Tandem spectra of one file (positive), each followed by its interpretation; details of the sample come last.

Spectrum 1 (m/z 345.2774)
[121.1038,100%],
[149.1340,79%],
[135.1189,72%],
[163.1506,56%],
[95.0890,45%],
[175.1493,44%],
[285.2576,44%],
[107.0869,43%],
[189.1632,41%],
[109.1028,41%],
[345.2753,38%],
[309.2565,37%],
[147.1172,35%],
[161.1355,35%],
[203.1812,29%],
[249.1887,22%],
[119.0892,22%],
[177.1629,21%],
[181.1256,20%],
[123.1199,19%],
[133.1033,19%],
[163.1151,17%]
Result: Composition C23H37O2+; not identified further. Some main peaks are unassigned, so the spectrum may be mixed. Retention 6.0 min.

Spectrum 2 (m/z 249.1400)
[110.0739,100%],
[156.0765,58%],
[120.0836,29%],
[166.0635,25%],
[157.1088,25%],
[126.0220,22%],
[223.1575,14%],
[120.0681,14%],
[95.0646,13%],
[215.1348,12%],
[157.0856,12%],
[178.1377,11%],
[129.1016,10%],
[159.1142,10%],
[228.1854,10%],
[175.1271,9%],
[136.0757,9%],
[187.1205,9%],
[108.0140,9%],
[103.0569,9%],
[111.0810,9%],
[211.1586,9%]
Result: No confident match or formula. Retention 3.4 min.

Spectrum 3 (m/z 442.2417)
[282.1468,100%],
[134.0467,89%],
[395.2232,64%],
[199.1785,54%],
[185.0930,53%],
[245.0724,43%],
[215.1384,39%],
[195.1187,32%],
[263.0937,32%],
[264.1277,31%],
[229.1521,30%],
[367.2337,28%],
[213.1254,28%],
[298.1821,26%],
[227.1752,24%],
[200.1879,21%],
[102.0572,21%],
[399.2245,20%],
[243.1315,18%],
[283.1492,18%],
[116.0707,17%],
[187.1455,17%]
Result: By mass alone: 116.0707 C5H10NO2+. Retention 3.6 min.

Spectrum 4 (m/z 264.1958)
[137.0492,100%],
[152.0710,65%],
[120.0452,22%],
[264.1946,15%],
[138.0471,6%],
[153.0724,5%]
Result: Likely formula C16H25NO2 ([M+H]+, ion C16H26NO2+). Retention 6.7 min.

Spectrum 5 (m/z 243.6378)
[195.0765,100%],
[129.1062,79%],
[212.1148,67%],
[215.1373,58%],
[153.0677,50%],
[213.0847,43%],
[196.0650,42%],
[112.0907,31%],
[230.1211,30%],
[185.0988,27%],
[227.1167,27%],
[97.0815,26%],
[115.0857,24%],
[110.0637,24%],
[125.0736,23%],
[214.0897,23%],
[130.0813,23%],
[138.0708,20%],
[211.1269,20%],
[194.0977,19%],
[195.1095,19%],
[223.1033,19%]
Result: Not annotated. Retention 3.3 min.

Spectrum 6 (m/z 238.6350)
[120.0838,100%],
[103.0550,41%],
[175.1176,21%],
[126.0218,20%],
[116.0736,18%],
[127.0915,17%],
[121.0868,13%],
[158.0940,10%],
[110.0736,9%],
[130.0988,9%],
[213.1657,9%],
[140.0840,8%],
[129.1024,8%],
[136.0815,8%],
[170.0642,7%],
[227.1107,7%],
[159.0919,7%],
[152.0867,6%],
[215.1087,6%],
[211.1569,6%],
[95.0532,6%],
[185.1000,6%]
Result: Not annotated. Retention 3.5 min.

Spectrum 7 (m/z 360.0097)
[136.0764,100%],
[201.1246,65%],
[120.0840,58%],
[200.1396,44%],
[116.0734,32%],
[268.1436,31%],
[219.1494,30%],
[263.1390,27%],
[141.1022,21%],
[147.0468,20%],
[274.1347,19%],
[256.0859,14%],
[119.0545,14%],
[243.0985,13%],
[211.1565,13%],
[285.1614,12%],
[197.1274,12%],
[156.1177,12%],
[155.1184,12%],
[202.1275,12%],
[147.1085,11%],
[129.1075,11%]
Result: No confident match or formula. Retention 3.3 min.

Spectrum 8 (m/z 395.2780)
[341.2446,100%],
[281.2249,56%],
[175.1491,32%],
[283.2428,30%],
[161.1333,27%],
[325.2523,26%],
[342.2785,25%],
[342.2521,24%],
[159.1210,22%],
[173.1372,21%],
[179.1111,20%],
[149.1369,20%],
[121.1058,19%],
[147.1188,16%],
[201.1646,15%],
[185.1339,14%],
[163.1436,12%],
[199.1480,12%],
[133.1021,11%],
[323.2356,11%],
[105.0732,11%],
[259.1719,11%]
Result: Composition C23H39O5+; not identified further. Retention 4.7 min.

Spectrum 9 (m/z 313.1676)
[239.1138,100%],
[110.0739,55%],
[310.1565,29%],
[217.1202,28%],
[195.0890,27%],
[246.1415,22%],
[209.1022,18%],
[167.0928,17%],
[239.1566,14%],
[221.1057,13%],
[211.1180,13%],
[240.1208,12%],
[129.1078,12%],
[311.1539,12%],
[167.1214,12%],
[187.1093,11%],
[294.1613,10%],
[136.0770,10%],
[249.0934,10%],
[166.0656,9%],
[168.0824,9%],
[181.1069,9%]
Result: By mass alone: 136.0770 C8H10NO+. Retention 3.3 min.

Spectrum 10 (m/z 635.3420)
[187.1491,100%] [C14H19+],
[395.2938,73%] [C27H39O2+],
[189.1644,37%] [C14H21+],
[201.1660,34%],
[377.2820,31%] [C27H37O+],
[397.3092,22%] [C27H41O2+],
[441.3048,20%],
[396.2932,20%],
[207.1407,17%],
[247.1686,17%] [C16H23O2+],
[188.1541,16%],
[177.1664,16%],
[163.1500,16%],
[353.2795,15%],
[378.2937,15%] [C27H38O+•],
[213.1631,14%] [C16H21+],
[203.1797,14%] [C15H23+],
[221.1541,14%] [C14H21O2+],
[215.1802,12%] [C16H23+],
[397.2727,11%] [C26H37O3+],
[195.1409,11%],
[285.1795,10%]
Result: Tentative composition C34H51O11+. Confidence 0.80. Retention 4.8 min.

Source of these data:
Source given for the study: animalia
Acquired on: maXis
Preparation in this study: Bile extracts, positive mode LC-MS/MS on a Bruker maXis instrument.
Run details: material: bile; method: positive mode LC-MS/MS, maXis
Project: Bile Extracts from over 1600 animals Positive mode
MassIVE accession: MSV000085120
